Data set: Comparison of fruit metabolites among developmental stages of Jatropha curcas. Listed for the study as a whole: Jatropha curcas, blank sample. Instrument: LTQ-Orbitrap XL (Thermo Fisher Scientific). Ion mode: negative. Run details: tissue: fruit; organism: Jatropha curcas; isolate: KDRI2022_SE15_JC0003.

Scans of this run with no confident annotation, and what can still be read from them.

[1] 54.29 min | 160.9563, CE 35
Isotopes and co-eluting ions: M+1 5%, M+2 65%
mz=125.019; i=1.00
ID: Tentative composition C6H3Cl2O-. May be an in-source fragment. Some main peaks are unassigned, so the spectrum may be mixed.

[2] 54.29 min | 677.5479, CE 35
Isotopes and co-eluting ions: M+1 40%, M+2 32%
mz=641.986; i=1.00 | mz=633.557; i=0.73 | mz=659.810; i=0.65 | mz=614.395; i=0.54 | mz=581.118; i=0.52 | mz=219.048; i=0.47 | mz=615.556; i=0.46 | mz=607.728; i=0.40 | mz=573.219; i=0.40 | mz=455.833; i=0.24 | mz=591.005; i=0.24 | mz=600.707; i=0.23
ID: Reads as inorganic or metal-containing ion.

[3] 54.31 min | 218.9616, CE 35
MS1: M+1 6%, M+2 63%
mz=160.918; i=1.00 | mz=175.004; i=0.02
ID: Ion formula C8H5Cl2O3-; adduct and structure open. This scan alone may not settle the call. Some main peaks are unassigned, so the spectrum may be mixed.

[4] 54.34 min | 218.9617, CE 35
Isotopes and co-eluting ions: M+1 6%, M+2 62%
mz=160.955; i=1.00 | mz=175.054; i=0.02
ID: Tentatively 2,4-Dichlorophenoxyacetic acid, O=C(O)COc1ccc(Cl)cc1Cl or a related isomer (C8H6Cl2O3, [M-H]-). Likely class: Benzene and substituted derivatives.
Fragment ions: 160.955 C6H3Cl2O- (loss of C2H2O2)
Ranked candidates for C8H6Cl2O3 [M-H]-: 2,4-Dichlorophenoxyacetic acid, O=C(O)COc1ccc(Cl)cc1Cl: 0.33; 3,4-dichlorophenoxyacetic acid, O=C(O)COc1ccc(Cl)c(Cl)c1: 0.04; other: 0.63

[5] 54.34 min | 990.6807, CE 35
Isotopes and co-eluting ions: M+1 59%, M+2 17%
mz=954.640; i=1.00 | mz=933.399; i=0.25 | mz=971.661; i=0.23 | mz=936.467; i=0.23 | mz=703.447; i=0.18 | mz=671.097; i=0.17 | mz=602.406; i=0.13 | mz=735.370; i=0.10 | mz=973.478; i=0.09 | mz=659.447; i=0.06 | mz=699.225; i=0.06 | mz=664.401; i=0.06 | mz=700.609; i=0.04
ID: Tentative composition C56H97NO11P-. This scan alone may not settle the call.

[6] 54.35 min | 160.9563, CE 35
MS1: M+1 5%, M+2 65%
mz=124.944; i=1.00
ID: Ion formula C6H3Cl2O-; adduct and structure open. May be an in-source fragment. Some main peaks are unassigned, so the spectrum may be mixed.

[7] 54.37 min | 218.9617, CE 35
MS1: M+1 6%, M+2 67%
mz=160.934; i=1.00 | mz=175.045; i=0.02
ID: Tentative composition C8H5Cl2O3-. Some main peaks are unassigned, so the spectrum may be mixed.

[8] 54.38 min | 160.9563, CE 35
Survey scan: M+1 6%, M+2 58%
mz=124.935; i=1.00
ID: Tentative composition C6H3Cl2O-. May be an in-source fragment.

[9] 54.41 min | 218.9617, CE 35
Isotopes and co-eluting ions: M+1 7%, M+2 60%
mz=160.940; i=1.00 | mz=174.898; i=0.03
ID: Tentative composition C8H5Cl2O3-. This scan alone may not settle the call. Some main peaks are unassigned, so the spectrum may be mixed.

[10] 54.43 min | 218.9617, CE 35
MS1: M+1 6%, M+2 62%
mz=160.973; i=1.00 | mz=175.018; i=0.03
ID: Tentative composition C8H5Cl2O3-. Some main peaks are unassigned, so the spectrum may be mixed.

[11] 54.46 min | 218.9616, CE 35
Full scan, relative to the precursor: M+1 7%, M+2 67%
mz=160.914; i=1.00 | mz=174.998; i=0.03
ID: Tentative composition C8H5Cl2O3-. This scan alone may not settle the call. Some main peaks are unassigned, so the spectrum may be mixed.

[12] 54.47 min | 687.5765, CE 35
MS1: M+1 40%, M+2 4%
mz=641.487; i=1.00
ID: Reads as inorganic or metal-containing ion. This scan alone may not settle the call.

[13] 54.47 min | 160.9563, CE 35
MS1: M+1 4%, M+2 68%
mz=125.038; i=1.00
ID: Ion formula C6H3Cl2O-; adduct and structure open. May be an in-source fragment. Some main peaks are unassigned, so the spectrum may be mixed.

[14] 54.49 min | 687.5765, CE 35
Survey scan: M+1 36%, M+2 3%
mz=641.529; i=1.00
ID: Reads as inorganic or metal-containing ion. This scan alone may not settle the call.

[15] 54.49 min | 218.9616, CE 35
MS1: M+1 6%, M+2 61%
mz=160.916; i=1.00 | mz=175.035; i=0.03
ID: Ion formula C8H5Cl2O3-; adduct and structure open. This scan alone may not settle the call. Some main peaks are unassigned, so the spectrum may be mixed.

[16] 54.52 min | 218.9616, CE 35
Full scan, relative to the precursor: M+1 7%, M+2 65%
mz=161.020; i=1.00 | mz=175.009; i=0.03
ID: Ion formula C8H5Cl2O3-; adduct and structure open. This scan alone may not settle the call. Some main peaks are unassigned, so the spectrum may be mixed.

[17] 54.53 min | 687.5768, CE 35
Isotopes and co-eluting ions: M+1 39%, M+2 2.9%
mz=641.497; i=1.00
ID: Reads as inorganic or metal-containing ion. This scan alone may not settle the call.

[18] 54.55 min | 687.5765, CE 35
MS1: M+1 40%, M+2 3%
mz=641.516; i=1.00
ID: Reads as inorganic or metal-containing ion. This scan alone may not settle the call.

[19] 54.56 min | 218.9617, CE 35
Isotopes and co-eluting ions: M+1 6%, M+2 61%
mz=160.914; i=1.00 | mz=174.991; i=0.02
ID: Tentative composition C8H5Cl2O3-. Some main peaks are unassigned, so the spectrum may be mixed.

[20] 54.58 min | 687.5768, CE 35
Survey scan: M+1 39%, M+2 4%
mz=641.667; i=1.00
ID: Reads as inorganic or metal-containing ion. This scan alone may not settle the call.

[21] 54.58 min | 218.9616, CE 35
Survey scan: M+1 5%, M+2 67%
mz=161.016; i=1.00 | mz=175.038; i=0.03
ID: Ion formula C8H5Cl2O3-; adduct and structure open. This scan alone may not settle the call. Some main peaks are unassigned, so the spectrum may be mixed.

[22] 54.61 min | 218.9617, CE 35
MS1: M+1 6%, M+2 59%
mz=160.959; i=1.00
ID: Ion formula C8H5Cl2O3-; adduct and structure open. This scan alone may not settle the call. Some main peaks are unassigned, so the spectrum may be mixed.

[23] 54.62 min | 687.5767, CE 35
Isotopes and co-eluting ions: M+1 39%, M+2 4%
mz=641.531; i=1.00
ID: Reads as inorganic or metal-containing ion. This scan alone may not settle the call.

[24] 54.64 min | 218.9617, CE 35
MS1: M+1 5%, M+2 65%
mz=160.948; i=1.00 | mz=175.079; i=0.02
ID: Tentative composition C8H5Cl2O3-. Some main peaks are unassigned, so the spectrum may be mixed.

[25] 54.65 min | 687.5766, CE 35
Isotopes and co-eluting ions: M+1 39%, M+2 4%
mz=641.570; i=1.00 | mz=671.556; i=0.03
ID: Reads as inorganic or metal-containing ion. This scan alone may not settle the call.

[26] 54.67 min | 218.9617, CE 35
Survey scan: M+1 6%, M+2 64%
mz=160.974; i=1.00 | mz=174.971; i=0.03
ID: Ion formula C8H5Cl2O3-; adduct and structure open. This scan alone may not settle the call. Some main peaks are unassigned, so the spectrum may be mixed.

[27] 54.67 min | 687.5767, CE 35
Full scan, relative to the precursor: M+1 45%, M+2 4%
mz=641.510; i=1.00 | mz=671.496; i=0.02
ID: Reads as inorganic or metal-containing ion. This scan alone may not settle the call.

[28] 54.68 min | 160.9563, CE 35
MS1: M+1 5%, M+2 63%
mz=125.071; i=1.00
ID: Tentative composition C6H3Cl2O-. May be an in-source fragment. Some main peaks are unassigned, so the spectrum may be mixed.

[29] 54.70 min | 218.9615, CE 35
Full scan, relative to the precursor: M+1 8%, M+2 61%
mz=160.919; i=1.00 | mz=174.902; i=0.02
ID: Ion formula C8H5Cl2O3-; adduct and structure open. This scan alone may not settle the call. Some main peaks are unassigned, so the spectrum may be mixed.
